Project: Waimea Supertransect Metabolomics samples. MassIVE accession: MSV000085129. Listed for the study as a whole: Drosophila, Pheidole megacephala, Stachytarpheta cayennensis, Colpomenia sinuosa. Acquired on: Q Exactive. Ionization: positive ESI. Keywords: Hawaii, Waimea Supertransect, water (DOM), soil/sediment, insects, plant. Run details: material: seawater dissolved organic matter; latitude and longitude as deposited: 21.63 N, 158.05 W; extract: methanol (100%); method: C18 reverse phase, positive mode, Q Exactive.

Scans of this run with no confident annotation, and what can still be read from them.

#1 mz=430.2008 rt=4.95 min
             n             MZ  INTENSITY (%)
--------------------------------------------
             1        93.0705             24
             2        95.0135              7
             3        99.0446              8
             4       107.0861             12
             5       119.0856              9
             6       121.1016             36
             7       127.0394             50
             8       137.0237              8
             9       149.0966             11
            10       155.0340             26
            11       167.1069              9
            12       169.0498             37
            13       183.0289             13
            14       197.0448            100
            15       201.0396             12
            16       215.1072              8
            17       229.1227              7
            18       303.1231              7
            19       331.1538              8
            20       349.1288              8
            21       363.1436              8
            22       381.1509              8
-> Formula candidates: C19H32N3O6S+ (score 0.39, explains 93%). Small ions: 149.0966 C10H13O+, 127.0394 C6H7O3+, 121.1016 C9H13+, 119.0856 C9H11+, 107.0861 C8H11+, 99.0446 C5H7O2+, 95.0135 C5H3O2+, 93.0705 C7H9+.

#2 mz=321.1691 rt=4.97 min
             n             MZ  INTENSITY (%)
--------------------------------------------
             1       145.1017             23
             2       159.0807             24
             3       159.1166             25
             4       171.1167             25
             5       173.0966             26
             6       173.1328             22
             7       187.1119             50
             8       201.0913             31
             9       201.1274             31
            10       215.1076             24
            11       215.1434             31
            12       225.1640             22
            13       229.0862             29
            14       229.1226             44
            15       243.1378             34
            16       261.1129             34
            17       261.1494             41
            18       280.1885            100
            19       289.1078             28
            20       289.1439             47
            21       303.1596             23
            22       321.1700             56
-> C18H25O5+; most likely C18H24O5 as [M+H]+. No structure assigned. This scan alone may not settle the call. Confidence 0.71.
Annotated peaks: 321.1700 C18H25O5+ precursor | 303.1596 C18H23O4+ (loss of H2O) | 289.1439 C17H21O4+ (loss of CH4O) | 261.1494 C16H21O3+ (loss of C2H4O2) | 261.1129 C15H17O4+ (loss of C3H8O) | 243.1378 C16H19O2+ (loss of C2H6O3) | 229.1226 C15H17O2+ (loss of C3H8O3) | 225.1640 C17H21+ (loss of CH4O5) | 215.1434 C15H19O+ (loss of C3H6O4) | 215.1076 C14H15O2+ (loss of C4H10O3) | 201.1274 C14H17O+ (loss of C4H8O4) | 201.0913 C13H13O2+ (loss of C5H12O3) | 187.1119 C13H15O+ (loss of C5H10O4) | 173.1328 C13H17+ (loss of C5H8O5) | 173.0966 C12H13O+ (loss of C6H12O4) | 171.1167 C13H15+ (loss of C5H10O5) | 159.1166 C12H15+ (loss of C6H10O5) | 159.0807 C11H11O+ (loss of C7H14O4) | 145.1017 C11H13+ (loss of C7H12O5)

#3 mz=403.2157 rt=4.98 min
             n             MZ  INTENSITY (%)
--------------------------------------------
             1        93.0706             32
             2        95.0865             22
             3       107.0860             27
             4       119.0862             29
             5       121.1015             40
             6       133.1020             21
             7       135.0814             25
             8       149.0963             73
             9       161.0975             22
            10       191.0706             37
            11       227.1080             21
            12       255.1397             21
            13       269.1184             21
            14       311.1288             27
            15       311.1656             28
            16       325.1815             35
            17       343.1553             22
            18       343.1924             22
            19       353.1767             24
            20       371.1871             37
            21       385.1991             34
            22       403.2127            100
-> Small ions: 135.0814 C9H11O+, 133.1020 C10H13+, 121.1015 C9H13+, 119.0862 C9H11+, 107.0860 C8H11+, 95.0865 C7H11+, 93.0706 C7H9+.

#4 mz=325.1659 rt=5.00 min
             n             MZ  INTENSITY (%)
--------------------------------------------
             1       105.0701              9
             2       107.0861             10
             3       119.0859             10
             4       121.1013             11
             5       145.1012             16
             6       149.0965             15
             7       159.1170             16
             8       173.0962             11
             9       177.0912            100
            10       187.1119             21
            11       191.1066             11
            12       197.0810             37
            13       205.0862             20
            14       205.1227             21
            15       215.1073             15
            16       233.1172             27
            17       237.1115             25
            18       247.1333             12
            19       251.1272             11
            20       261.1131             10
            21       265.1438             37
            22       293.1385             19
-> Likely calcium adduct ion: CaC14H30O4Na+. Confidence 0.54.

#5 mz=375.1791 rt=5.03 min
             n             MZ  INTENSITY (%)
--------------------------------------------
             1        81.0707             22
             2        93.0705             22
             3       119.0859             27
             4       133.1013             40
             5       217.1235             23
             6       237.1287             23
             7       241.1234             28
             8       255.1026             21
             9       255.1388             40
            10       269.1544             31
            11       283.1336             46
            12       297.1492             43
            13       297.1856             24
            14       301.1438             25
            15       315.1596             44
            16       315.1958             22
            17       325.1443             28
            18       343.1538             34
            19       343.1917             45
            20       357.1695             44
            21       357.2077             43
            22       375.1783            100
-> C19H28NaO6+; most likely C19H28O6 as [M+Na]+. No structure assigned. This scan alone may not settle the call. Confidence 0.79.
Annotated peaks: 375.1783 C19H28NaO6+ precursor | 357.1695 C19H26NaO5+ (loss of H2O) | 343.1538 C18H24NaO5+ (loss of CH4O) | 315.1596 C19H23O4+ (loss of H5NaO2) | 301.1438 C18H21O4+ (loss of CH7NaO2) | 297.1492 C19H21O3+ (loss of H7NaO3) | 283.1336 C18H19O3+ (loss of CH9NaO3) | 269.1544 C18H21O2+ (loss of CH7NaO4) | 255.1388 C17H19O2+ (loss of C2H9NaO4) | 255.1026 C16H15O3+ (loss of C3H13NaO3) | 241.1234 C16H17O2+ (loss of C3H11NaO4) | 237.1287 C17H17O+ (loss of C2H11NaO5) | 217.1235 C14H17O2+ (loss of C5H11NaO4) | 133.1013 C10H13+ | 119.0859 C9H11+ | 93.0705 C7H9+ | 81.0707 C6H9+

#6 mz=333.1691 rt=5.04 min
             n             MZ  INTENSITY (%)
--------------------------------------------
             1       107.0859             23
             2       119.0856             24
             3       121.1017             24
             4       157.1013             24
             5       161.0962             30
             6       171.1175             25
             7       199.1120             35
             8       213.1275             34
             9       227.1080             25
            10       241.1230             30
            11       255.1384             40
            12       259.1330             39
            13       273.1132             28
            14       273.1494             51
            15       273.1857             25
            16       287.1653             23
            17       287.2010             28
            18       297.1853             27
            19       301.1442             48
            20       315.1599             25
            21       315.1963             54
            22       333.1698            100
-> Ion formula C19H25O5+; adduct and structure open. Confidence 1.00.
Annotated peaks: 333.1698 C19H25O5+ precursor | 315.1599 C19H23O4+ (loss of H2O) | 301.1442 C18H21O4+ (loss of CH4O) | 287.1653 C18H23O3+ (loss of CH2O2) | 273.1494 C17H21O3+ (loss of C2H4O2) | 273.1132 C16H17O4+ (loss of C3H8O) | 259.1330 C16H19O3+ (loss of C3H6O2) | 255.1384 C17H19O2+ (loss of C2H6O3) | 241.1230 C16H17O2+ (loss of C3H8O3) | 227.1080 C15H15O2+ (loss of C4H10O3) | 213.1275 C15H17O+ (loss of C4H8O4) | 199.1120 C14H15O+ (loss of C5H10O4) | 171.1175 C13H15+ (loss of C6H10O5) | 161.0962 C11H13O+ (loss of C8H12O4) | 157.1013 C12H13+ (loss of C7H12O5) | 121.1017 C9H13+ | 119.0856 C9H11+ | 107.0859 C8H11+

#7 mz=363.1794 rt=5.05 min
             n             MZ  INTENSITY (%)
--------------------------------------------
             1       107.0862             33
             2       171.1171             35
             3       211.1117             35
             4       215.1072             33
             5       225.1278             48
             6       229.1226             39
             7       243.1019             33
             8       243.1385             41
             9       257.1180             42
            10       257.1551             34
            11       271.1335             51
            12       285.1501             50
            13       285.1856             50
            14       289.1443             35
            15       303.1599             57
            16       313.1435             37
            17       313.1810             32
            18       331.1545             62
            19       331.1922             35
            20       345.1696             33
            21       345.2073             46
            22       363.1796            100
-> C20H27O6+; most likely C20H26O6 as [M+H]+. No structure assigned. Confidence 0.77.
Annotated peaks: 363.1796 C20H27O6+ precursor | 345.1696 C20H25O5+ (loss of H2O) | 331.1545 C19H23O5+ (loss of CH4O) | 313.1435 C19H21O4+ (loss of CH6O2) | 303.1599 C18H23O4+ (loss of C2H4O2) | 289.1443 C17H21O4+ (loss of C3H6O2) | 285.1856 C19H25O2+ (loss of CH2O4) | 285.1501 C18H21O3+ (loss of C2H6O3) | 271.1335 C17H19O3+ (loss of C3H8O3) | 257.1551 C17H21O2+ (loss of C3H6O4) | 257.1180 C16H17O3+ (loss of C4H10O3) | 243.1385 C16H19O2+ (loss of C4H8O4) | 243.1019 C15H15O3+ (loss of C5H12O3) | 229.1226 C15H17O2+ (loss of C5H10O4) | 225.1278 C16H17O+ (loss of C4H10O5) | 215.1072 C14H15O2+ (loss of C6H12O4) | 211.1117 C15H15O+ (loss of C5H12O5) | 171.1171 C13H15+ (loss of C7H12O6) | 107.0862 C8H11+

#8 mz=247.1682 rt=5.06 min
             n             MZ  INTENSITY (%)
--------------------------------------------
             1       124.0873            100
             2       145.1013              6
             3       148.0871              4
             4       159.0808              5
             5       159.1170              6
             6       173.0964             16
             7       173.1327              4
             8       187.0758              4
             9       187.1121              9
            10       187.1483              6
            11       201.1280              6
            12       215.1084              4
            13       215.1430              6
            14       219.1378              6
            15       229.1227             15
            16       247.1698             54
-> Ion formula C16H23O2+; adduct and structure open.

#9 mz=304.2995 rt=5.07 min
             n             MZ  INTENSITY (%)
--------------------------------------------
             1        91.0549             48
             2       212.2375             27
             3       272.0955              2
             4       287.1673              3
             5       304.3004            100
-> Ion formula C21H38N+; adduct and structure open. Likely class: Benzene and substituted derivatives. This scan alone may not settle the call. Confidence 0.98.
Annotated peaks: 304.3004 C21H38N+ precursor | 212.2375 C14H30N+ (loss of C7H8) | 91.0549 C7H7+

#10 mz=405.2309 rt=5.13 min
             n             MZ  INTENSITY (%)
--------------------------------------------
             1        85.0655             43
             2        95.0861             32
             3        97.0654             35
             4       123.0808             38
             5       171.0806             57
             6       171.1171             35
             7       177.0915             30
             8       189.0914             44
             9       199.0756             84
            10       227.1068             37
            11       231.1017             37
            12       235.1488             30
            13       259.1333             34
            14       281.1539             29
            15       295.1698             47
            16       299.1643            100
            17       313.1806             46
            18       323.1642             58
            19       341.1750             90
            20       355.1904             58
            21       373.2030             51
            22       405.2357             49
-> Small ions: 171.1171 C13H15+, 97.0654 C6H9O+, 95.0861 C7H11+, 85.0655 C5H9O+.

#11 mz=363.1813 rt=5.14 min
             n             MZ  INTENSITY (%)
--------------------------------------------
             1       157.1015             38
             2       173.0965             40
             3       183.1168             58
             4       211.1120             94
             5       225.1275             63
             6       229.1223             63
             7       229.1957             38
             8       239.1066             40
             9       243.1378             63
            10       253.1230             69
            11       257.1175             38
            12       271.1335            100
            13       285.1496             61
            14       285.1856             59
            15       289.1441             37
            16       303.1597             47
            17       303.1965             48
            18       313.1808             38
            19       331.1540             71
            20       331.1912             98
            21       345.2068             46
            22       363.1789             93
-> Formula candidates: C20H27O6+ (score 0.88, explains 91%). Top candidate: [M+H]+ of C20H26O6. Under C20H27O6+: fragment formulas: 331.1540 C19H23O5+, 303.1597 C18H23O4+, 289.1441 C17H21O4+, 285.1856 C19H25O2+, 285.1496 C18H21O3+, 271.1335 C17H19O3+, 257.1175 C16H17O3+, 253.1230 C17H17O2+, 243.1378 C16H19O2+, 229.1957 C17H25+, 229.1223 C15H17O2+, 225.1275 C16H17O+, 211.1120 C15H15O+, 183.1168 C14H15+, 173.0965 C12H13O+, 157.1015 C12H13+.

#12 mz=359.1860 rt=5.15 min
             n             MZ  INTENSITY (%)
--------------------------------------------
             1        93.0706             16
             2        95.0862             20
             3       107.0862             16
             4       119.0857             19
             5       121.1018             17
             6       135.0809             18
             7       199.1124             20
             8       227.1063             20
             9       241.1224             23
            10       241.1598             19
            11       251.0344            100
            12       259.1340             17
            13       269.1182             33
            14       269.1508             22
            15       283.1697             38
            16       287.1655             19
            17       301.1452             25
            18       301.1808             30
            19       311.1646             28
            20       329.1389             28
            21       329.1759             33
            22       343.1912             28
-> Tentative composition C21H27O5+. Confidence 0.67.
Candidates for C21H26O5 [M+H]+, with the chance of each: 17alpha-hydroxypregn-4-en-3,11,20-trione-21-al, CC12CCC(=O)C=C1CCC1C2C(=O)CC2(C)C1CCC2(O)C(=O)C=O 0.20 | not listed 0.80
Annotated peaks: 329.1759 C20H25O4+ (loss of CH2O) | 329.1389 C19H21O5+ (loss of C2H6) | 311.1646 C20H23O3+ (loss of CH4O2) | 301.1808 C19H25O3+ (loss of C2H2O2) | 301.1452 C18H21O4+ (loss of C3H6O) | 287.1655 C18H23O3+ (loss of C3H4O2) | 283.1697 C19H23O2+ (loss of C2H4O3) | 269.1182 C17H17O3+ (loss of C4H10O2) | 259.1340 C16H19O3+ (loss of C5H8O2) | 241.1598 C17H21O+ (loss of C4H6O4) | 241.1224 C16H17O2+ (loss of C5H10O3) | 199.1124 C14H15O+ (loss of C7H12O4) | 135.0809 C9H11O+ | 121.1018 C9H13+ | 119.0857 C9H11+ | 107.0862 C8H11+ | 95.0862 C7H11+ | 93.0706 C7H9+

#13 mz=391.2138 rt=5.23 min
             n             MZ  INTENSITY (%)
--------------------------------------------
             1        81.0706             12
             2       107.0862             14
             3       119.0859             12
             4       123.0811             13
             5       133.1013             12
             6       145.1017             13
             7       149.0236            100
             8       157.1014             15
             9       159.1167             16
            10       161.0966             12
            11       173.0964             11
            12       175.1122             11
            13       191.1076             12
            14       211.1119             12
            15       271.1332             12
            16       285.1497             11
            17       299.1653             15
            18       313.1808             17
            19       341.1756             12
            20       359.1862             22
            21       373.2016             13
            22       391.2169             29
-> C22H31O6+; most likely C22H30O6 as [M+H]+. No structure assigned. Confidence 0.86.
Annotated peaks: 391.2169 C22H31O6+ precursor | 373.2016 C22H29O5+ (loss of H2O) | 359.1862 C21H27O5+ (loss of CH4O) | 341.1756 C21H25O4+ (loss of CH6O2) | 313.1808 C20H25O3+ (loss of C2H6O3) | 299.1653 C19H23O3+ (loss of C3H8O3) | 285.1497 C18H21O3+ (loss of C4H10O3) | 271.1332 C17H19O3+ (loss of C5H12O3) | 211.1119 C15H15O+ (loss of C7H16O5) | 191.1076 C12H15O2+ | 175.1122 C12H15O+ | 173.0964 C12H13O+ | 161.0966 C11H13O+ | 159.1167 C12H15+ | 157.1014 C12H13+ | 149.0236 C8H5O3+ | 145.1017 C11H13+ | 133.1013 C10H13+ | 123.0811 C8H11O+ | 119.0859 C9H11+ | 107.0862 C8H11+ | 81.0706 C6H9+

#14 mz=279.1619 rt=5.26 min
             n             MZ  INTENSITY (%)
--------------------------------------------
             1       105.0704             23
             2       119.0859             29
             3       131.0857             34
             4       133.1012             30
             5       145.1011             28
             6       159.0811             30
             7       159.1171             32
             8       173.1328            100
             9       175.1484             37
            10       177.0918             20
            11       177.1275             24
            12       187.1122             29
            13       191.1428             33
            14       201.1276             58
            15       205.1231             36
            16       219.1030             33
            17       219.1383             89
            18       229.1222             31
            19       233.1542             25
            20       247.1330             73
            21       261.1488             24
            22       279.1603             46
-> Small ions: 173.1328 C13H17+, 159.1171 C12H15+, 145.1011 C11H13+, 133.1012 C10H13+, 131.0857 C10H11+, 119.0859 C9H11+, 105.0704 C8H9+.

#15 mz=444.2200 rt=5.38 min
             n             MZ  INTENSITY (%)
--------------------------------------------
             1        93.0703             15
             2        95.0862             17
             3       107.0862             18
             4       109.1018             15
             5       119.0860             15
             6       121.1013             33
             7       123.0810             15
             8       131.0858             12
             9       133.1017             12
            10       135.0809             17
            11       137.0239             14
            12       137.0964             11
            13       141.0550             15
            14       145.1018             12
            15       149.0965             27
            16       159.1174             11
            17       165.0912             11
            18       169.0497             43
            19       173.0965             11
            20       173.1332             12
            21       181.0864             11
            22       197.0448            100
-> Small ions: 173.1332 C13H17+, 159.1174 C12H15+, 145.1018 C11H13+, 133.1017 C10H13+, 131.0858 C10H11+, 123.0810 C8H11O+, 121.1013 C9H13+, 119.0860 C9H11+, 109.1018 C8H13+, 107.0862 C8H11+, 95.0862 C7H11+, 93.0703 C7H9+.

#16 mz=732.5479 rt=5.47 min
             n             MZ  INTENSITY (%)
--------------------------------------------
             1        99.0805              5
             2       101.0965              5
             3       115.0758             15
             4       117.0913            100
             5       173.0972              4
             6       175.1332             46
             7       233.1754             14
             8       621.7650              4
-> [M+NH4]+ of C36H74O13, probably PPG (12), CC(O)COC(C)COC(C)COC(C)COC(C)COC(C)COC(C)COC(C)COC(C)COC(C)COC(C)COC(C)CO. Likely class: Organooxygen compounds. Confidence 0.78.
Candidates for C36H74O13 [M+NH4]+, with the chance of each: PPG (12), CC(O)COC(C)COC(C)COC(C)COC(C)COC(C)COC(C)COC(C)COC(C)COC(C)COC(C)COC(C)CO 0.78 | not listed 0.22
Annotated peaks: 233.1754 C12H25O4+ | 175.1332 C9H19O3+ | 173.0972 C12H13O+ | 117.0913 C6H13O2+ | 115.0758 C6H11O2+ | 101.0965 C6H13O+ | 99.0805 C6H11O+

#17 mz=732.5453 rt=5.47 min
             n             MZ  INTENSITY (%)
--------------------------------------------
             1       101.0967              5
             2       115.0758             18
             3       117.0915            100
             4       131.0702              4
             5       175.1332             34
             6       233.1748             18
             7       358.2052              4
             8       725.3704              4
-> [M+NH4]+ of C36H74O13, probably PPG (12), CC(O)COC(C)COC(C)COC(C)COC(C)COC(C)COC(C)COC(C)COC(C)COC(C)COC(C)COC(C)CO. Likely class: Organooxygen compounds. Confidence 0.77.
Candidates for C36H74O13 [M+NH4]+, with the chance of each: PPG (12), CC(O)COC(C)COC(C)COC(C)COC(C)COC(C)COC(C)COC(C)COC(C)COC(C)COC(C)COC(C)CO 0.77 | not listed 0.23
Annotated peaks: 233.1748 C12H25O4+ | 175.1332 C9H19O3+ | 131.0702 C6H11O3+ | 117.0915 C6H13O2+ | 115.0758 C6H11O2+ | 101.0967 C6H13O+

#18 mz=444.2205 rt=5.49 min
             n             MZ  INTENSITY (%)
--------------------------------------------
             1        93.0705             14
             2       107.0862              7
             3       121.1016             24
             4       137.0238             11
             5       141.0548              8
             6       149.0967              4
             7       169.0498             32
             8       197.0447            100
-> Small ions: 121.1016 C9H13+, 107.0862 C8H11+, 93.0705 C7H9+.

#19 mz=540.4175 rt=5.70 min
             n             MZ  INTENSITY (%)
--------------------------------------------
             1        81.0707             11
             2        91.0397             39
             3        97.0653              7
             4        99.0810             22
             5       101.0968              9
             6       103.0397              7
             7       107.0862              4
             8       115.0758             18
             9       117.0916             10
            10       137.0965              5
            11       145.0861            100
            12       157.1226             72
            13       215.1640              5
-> Formula candidates: C31H59NO4P+ (score 0.77, explains 97%); C33H54N3O3+ (score 0.13, explains 97%). Top candidate: [M+H]+ of C31H58NO4P. Under C31H59NO4P+: fragments: 137.0965 C9H13O+, 107.0862 C8H11+, 101.0968 C6H13O+, 99.0810 C6H11O+, 97.0653 C6H9O+, 81.0707 C6H9+.

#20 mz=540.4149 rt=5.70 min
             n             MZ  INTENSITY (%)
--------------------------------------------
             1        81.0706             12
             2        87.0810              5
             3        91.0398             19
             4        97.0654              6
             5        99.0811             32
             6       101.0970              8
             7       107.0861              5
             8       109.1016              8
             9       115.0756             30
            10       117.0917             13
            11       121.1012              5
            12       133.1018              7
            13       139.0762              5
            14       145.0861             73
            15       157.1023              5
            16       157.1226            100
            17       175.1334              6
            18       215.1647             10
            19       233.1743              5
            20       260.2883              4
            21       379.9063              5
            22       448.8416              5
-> Small ions: 133.1018 C10H13+, 117.0917 C6H13O2+, 109.1016 C8H13+, 101.0970 C6H13O+, 99.0811 C6H11O+, 97.0654 C6H9O+, 91.0398 C3H7O3+, 81.0706 C6H9+.

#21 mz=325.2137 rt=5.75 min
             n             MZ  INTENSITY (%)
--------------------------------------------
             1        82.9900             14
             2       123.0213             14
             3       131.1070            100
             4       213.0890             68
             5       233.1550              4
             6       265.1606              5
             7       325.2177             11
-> Tentative composition C15H34O5P+. Confidence 0.78.
Annotated peaks: 325.2177 C15H34O5P+ precursor | 213.0890 C7H18O5P+ (loss of C8H16) | 131.1070 C7H15O2+ (loss of C8H19O3P) | 123.0213 C3H8O3P+ | 82.9900 H4O3P+

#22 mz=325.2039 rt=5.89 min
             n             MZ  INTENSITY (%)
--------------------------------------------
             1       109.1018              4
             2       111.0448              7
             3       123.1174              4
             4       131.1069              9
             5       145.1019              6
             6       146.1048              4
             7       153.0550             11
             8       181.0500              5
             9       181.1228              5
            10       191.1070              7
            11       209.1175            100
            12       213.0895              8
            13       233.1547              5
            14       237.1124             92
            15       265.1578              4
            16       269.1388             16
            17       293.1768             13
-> Small ions: 145.1019 C11H13+, 111.0448 C6H7O2+.
